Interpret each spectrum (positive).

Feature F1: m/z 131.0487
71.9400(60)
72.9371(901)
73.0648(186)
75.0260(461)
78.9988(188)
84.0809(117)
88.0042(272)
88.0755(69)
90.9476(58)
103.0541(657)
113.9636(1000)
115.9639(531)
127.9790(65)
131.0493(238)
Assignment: Precursor loses CO to 103.0541. By mass alone: 103.0541 C8H7+, 84.0809 C5H10N+. Observed at 7.3 min.

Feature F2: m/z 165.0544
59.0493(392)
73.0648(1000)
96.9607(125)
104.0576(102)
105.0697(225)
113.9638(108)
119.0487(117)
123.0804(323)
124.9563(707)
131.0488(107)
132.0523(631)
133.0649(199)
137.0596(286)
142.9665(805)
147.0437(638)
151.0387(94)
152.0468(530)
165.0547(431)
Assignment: Composition C9H9O3+; not identified further. Observed at 8.3 min.

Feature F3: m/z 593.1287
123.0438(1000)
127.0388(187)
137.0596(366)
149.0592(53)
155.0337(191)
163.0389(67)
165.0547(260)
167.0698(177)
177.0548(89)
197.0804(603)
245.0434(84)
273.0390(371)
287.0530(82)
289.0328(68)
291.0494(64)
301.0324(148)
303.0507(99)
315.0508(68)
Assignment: Tentative composition C30H25O13+. (p = 0.68). Observed at 8.5 min.
Ranked candidates for C30H24O13 [M+H]+: Fisetinidol-(4alpha->6)-ampelopsin, O=C1c2c(cc(O)c(C3c4ccc(O)cc4OC(c4ccc(O)c(O)c4)C3O)c2O)OC(c2cc(O)c(O)c(O)c2)C1O, p=0.06 | Oc1cc(O)c2c(c1)OC1(c3ccc(O)c(O)c3)OC1C2c1c(O)c(O)c(O)c2c1OC(c1ccc(O)c(O)c1)C(O)C2, p=0.04 | not listed, p=0.90
Peak assignments: 123.0438 C7H7O2+ | 127.0388 C6H7O3+ | 137.0596 C8H9O2+ | 149.0592 C9H9O2+ | 155.0337 C7H7O4+ | 163.0389 C9H7O3+ | 165.0547 C9H9O3+ | 167.0698 C9H11O3+ | 177.0548 C10H9O3+ | 197.0804 C10H13O4+ | 245.0434 C13H9O5+ | 273.0390 C14H9O6+ | 289.0328 C14H9O7+ | 291.0494 C14H11O7+ | 301.0324 C15H9O7+ | 303.0507 C15H11O7+ | 315.0508 C16H11O7+

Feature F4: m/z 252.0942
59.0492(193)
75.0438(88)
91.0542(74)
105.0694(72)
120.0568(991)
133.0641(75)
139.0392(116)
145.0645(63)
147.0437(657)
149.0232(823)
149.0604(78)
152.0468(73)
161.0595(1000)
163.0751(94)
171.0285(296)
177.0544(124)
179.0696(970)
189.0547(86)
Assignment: By mass alone: 139.0392 C7H7O3+, 75.0438 C3H7O2+, 59.0492 C3H7O+. Observed at 7.6 min.

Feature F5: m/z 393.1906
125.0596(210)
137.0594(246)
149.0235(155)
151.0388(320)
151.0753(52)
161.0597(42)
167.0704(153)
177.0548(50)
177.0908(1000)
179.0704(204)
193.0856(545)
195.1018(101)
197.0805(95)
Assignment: Tentative composition C21H29O7+. (p = 0.78). Observed at 8.4 min.
Peak assignments: 125.0596 C7H9O2+ | 137.0594 C8H9O2+ | 149.0235 C8H5O3+ | 151.0388 C8H7O3+ | 151.0753 C9H11O2+ | 161.0597 C10H9O2+ | 167.0704 C9H11O3+ | 177.0548 C10H9O3+ | 177.0908 C11H13O2+ | 179.0704 C10H11O3+ | 193.0856 C11H13O3+ | 195.1018 C11H15O3+ | 197.0805 C10H13O4+

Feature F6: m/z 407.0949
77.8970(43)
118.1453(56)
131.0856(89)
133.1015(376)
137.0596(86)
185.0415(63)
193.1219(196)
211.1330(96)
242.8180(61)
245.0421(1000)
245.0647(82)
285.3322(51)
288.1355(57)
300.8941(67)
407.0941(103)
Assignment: Precursor loses C6H10O5 to 245.0421. Candidate ion formulas, none certain: C17H20NaO10+, score 0.73. Top candidate: [M+Na]+ of C17H20O10. If C17H20NaO10+: peaks explained: 245.0647 C10H13O7+, 245.0421 C11H10NaO5+, 193.1219 C12H17O2+, 185.0415 C6H10NaO5+, 137.0596 C8H9O2+, 133.1015 C10H13+, 131.0856 C10H11+. Observed at 7.3 min.

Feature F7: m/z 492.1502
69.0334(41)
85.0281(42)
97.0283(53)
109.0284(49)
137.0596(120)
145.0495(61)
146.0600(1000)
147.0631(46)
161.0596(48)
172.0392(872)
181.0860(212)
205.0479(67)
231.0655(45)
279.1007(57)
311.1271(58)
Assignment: Candidate ion formulas, none certain: C23H26NO11+, score 0.65. Top candidate: [M+NH4]+ of C23H22O11. If C23H26NO11+: peaks explained: 311.1271 C19H19O4+, 279.1007 C18H15O3+, 231.0655 C13H11O4+, 181.0860 C10H13O3+, 172.0392 C10H6NO2+, 161.0596 C10H9O2+, 145.0495 C6H9O4+, 137.0596 C8H9O2+, 109.0284 C6H5O2+, 97.0283 C5H5O2+, 85.0281 C4H5O2+, 69.0334 C4H5O+. Observed at 8.0 min.

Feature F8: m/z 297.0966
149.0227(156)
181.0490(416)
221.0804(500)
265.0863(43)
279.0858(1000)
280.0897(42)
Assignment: C14H17O7+; most likely C14H16O7 as [M+H]+. No structure assigned. (p = 0.84). Observed at 7.9 min.
Peak assignments: 149.0227 C8H5O3+ | 181.0490 C9H9O4+ | 221.0804 C12H13O4+ | 279.0858 C14H15O6+

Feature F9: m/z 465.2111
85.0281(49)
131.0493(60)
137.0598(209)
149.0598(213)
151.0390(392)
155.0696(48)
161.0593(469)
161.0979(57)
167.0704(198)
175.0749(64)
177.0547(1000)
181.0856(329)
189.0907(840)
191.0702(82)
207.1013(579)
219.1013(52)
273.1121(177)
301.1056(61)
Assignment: Candidate ion formulas, none certain: C24H33O9+, score 0.75. Top candidate: [M+H]+ of C24H32O9. If C24H33O9+: assigned ions: 301.1056 C17H17O5+, 273.1121 C16H17O4+, 219.1013 C13H15O3+, 207.1013 C12H15O3+, 191.0702 C11H11O3+, 189.0907 C12H13O2+, 181.0856 C10H13O3+, 177.0547 C10H9O3+, 175.0749 C11H11O2+, 167.0704 C9H11O3+, 161.0593 C10H9O2+, 155.0696 C8H11O3+, 151.0390 C8H7O3+, 149.0598 C9H9O2+, 137.0598 C8H9O2+, 131.0493 C9H7O+, 85.0281 C4H5O2+. Observed at 8.5 min.

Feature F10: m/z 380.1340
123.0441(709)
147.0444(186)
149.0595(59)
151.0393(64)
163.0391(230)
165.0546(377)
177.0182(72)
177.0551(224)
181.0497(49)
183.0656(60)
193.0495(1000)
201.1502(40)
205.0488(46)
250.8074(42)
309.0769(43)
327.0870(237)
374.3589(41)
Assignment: C18H22NO8+; most likely C18H18O8 as [M+NH4]+. No structure assigned. This scan alone may not settle the call. (p = 0.86). Observed at 7.8 min.
Peak assignments: 123.0441 C7H7O2+ | 147.0444 C9H7O2+ | 149.0595 C9H9O2+ | 151.0393 C8H7O3+ | 163.0391 C9H7O3+ | 165.0546 C9H9O3+ | 177.0182 C9H5O4+ | 177.0551 C10H9O3+ | 181.0497 C9H9O4+ | 183.0656 C9H11O4+ | 193.0495 C10H9O4+ | 205.0488 C11H9O4+ | 309.0769 C18H13O5+ | 327.0870 C18H15O6+

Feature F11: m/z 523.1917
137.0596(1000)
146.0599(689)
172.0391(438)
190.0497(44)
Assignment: Candidate ion formulas, none certain: C24H31N2O11+, score 0.30. Observed at 8.0 min.

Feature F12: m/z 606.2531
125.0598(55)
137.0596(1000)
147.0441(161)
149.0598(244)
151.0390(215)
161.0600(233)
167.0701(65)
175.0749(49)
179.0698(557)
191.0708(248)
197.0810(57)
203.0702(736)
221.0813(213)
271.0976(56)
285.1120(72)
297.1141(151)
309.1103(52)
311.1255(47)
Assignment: By mass alone: 125.0598 C7H9O2+. Candidate ion formulas, none certain: C30H40NO12+, score 0.31. Observed at 8.5 min.

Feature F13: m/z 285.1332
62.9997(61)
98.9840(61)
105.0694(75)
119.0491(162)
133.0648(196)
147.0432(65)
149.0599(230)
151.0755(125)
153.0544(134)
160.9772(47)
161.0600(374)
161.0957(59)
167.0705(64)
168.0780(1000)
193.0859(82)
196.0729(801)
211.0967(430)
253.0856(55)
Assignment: C14H21O6+; most likely C14H20O6 as [M+H]+. No structure assigned. (p = 0.87). Observed at 7.5 min.
Peak assignments: 105.0694 C8H9+ | 119.0491 C8H7O+ | 133.0648 C9H9O+ | 147.0432 C9H7O2+ | 149.0599 C9H9O2+ | 151.0755 C9H11O2+ | 153.0544 C8H9O3+ | 161.0957 C11H13O+ | 167.0705 C9H11O3+ | 168.0780 C9H12O3+• | 193.0859 C11H13O3+ | 196.0729 C10H12O4+• | 211.0967 C11H15O4+

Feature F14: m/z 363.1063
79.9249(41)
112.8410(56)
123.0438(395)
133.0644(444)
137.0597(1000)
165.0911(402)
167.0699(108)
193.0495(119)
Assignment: C18H19O8+; most likely C18H18O8 as [M+H]+. No structure assigned. This scan alone may not settle the call. (p = 0.73). Observed at 7.1 min.
Peak assignments: 123.0438 C7H7O2+ | 133.0644 C9H9O+ | 137.0597 C8H9O2+ | 165.0911 C10H13O2+ | 167.0699 C9H11O3+ | 193.0495 C10H9O4+

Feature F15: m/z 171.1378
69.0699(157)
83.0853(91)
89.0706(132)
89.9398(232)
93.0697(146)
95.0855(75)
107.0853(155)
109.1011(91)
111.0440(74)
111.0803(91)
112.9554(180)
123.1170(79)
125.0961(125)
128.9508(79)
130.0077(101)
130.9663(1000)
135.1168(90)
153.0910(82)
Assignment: C10H19O2+; most likely C10H18O2 as [M+H]+. No structure assigned. Some main peaks are unassigned, so the spectrum may be mixed. Observed at 7.0 min.

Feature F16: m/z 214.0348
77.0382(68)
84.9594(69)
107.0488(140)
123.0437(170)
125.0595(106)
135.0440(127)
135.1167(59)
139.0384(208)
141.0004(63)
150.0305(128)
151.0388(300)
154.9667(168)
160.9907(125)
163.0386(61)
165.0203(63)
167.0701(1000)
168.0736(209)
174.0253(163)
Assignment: No annotation. Observed at 7.6 min.

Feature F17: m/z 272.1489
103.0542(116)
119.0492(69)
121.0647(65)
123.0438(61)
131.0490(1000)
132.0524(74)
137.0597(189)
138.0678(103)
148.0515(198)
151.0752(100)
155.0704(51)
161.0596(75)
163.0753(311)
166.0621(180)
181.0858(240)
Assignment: Tentative composition C13H22NO5+. (p = 0.62). Observed at 7.3 min.
Peak assignments: 103.0542 C8H7+ | 119.0492 C8H7O+ | 121.0647 C8H9O+ | 123.0438 C7H7O2+ | 131.0490 C9H7O+ | 137.0597 C8H9O2+ | 138.0678 C8H10O2+• | 148.0515 C9H8O2+• | 151.0752 C9H11O2+ | 155.0704 C8H11O3+ | 161.0596 C10H9O2+ | 163.0753 C10H11O2+ | 166.0621 C9H10O3+• | 181.0858 C10H13O3+

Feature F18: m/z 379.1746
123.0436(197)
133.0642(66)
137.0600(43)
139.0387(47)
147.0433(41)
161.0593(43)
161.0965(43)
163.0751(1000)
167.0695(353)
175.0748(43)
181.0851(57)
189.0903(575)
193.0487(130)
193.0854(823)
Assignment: Candidate ion formulas, none certain: C20H27O7+, score 0.83. Top candidate: [M+H]+ of C20H26O7. If C20H27O7+: main product ions: 193.0854 C11H13O3+, 193.0487 C10H9O4+, 189.0903 C12H13O2+, 181.0851 C10H13O3+, 175.0748 C11H11O2+, 167.0695 C9H11O3+, 163.0751 C10H11O2+, 161.0965 C11H13O+, 161.0593 C10H9O2+, 147.0433 C9H7O2+, 139.0387 C7H7O3+, 137.0600 C8H9O2+, 133.0642 C9H9O+, 123.0436 C7H7O2+. Observed at 8.2 min.

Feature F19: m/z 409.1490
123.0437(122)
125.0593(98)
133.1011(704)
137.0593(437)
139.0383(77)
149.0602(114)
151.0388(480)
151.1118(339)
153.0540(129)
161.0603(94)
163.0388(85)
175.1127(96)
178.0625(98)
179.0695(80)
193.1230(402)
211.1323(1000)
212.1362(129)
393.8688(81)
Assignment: Tentative composition C20H25O9+. (p = 0.79). Observed at 7.4 min.
Peak assignments: 123.0437 C7H7O2+ | 125.0593 C7H9O2+ | 133.1011 C10H13+ | 137.0593 C8H9O2+ | 139.0383 C7H7O3+ | 149.0602 C9H9O2+ | 151.0388 C8H7O3+ | 151.1118 C10H15O+ | 153.0540 C8H9O3+ | 161.0603 C10H9O2+ | 163.0388 C9H7O3+ | 179.0695 C10H11O3+ | 193.1230 C12H17O2+ | 211.1323 C12H19O3+

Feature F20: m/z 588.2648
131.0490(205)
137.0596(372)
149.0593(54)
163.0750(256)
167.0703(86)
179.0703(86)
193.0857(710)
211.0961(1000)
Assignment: Tentatively COc1cc(C(O)C(CO)Oc2c(OC)cc(CCCO)cc2OC)ccc1OC1OC(CO)C(O)C(O)C1O or a related isomer (C27H38O13, [M+NH4]+). (p = 0.52). Observed at 8.5 min.
Peak assignments: 131.0490 C9H7O+ | 137.0596 C8H9O2+ | 149.0593 C9H9O2+ | 163.0750 C10H11O2+ | 167.0703 C9H11O3+ | 179.0703 C10H11O3+ | 193.0857 C11H13O3+ | 211.0961 C11H15O4+

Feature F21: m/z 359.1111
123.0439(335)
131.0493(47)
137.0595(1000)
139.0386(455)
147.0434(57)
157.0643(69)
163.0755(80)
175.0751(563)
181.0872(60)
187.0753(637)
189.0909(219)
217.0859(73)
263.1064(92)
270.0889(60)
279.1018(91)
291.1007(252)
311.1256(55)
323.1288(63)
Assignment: Candidate ion formulas, none certain: C19H19O7+, score 0.37. Observed at 8.1 min.

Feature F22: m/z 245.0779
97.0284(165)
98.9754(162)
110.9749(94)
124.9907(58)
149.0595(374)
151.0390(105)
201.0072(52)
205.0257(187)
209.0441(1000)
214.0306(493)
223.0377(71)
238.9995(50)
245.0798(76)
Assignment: Composition C12H14NaO4+; not identified further. This ion alone may not settle the call. Some main peaks are unassigned, so the spectrum may be mixed. Observed at 6.9 min.

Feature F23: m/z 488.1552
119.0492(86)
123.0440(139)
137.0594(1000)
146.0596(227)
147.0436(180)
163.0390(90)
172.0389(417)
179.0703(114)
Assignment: Candidate ion formulas, none certain: C24H26NO10+, score 0.66. If C24H26NO10+: fragment formulas: 179.0703 C10H11O3+, 172.0389 C10H6NO2+, 163.0390 C9H7O3+, 147.0436 C9H7O2+, 137.0594 C8H9O2+, 123.0440 C7H7O2+, 119.0492 C8H7O+. Observed at 7.9 min.

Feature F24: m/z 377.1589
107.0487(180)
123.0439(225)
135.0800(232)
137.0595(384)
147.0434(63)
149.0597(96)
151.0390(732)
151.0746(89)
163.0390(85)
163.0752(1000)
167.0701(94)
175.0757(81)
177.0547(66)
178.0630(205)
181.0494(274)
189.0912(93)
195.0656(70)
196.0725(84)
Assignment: C20H25O7+; most likely C20H24O7 as [M+H]+. No structure assigned. (p = 0.88). Observed at 8.4 min.
Ranked candidates for C20H24O7 [M+H]+: COc1cc(C(=O)C(CO)Oc2ccc(CCCO)cc2OC)ccc1O (in silico), p=0.14 | not listed, p=0.86
Peak assignments: 107.0487 C7H7O+ | 123.0439 C7H7O2+ | 135.0800 C9H11O+ | 137.0595 C8H9O2+ | 147.0434 C9H7O2+ | 149.0597 C9H9O2+ | 151.0390 C8H7O3+ | 151.0746 C9H11O2+ | 163.0390 C9H7O3+ | 163.0752 C10H11O2+ | 167.0701 C9H11O3+ | 175.0757 C11H11O2+ | 177.0547 C10H9O3+ | 178.0630 C10H10O3+• | 181.0494 C9H9O4+ | 189.0912 C12H13O2+ | 195.0656 C10H11O4+

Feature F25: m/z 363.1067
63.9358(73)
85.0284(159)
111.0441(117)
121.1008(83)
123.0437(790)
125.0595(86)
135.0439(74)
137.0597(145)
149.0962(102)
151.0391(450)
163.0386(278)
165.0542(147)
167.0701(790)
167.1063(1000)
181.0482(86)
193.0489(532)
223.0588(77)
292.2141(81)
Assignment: Tentative composition C18H19O8+. (p = 0.80). Observed at 7.9 min.
Peak assignments: 85.0284 C4H5O2+ | 111.0441 C6H7O2+ | 121.1008 C9H13+ | 123.0437 C7H7O2+ | 125.0595 C7H9O2+ | 135.0439 C8H7O2+ | 137.0597 C8H9O2+ | 149.0962 C10H13O+ | 151.0391 C8H7O3+ | 163.0386 C9H7O3+ | 165.0542 C9H9O3+ | 167.0701 C9H11O3+ | 167.1063 C10H15O2+ | 193.0489 C10H9O4+ | 223.0588 C11H11O5+

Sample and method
Listed for the study as a whole: Bacteria, Fungi
MS platform: Q Exactive Plus
Material: wood shavings extract
Extract: 50% methanol soak
Method: reverse phase LC-MS/MS, Q Exactive Plus
Title: Chemical composition of material extractives influences microbial growth and dynamics on wetted wood materials
Tags: metabolomics, built environment, wood
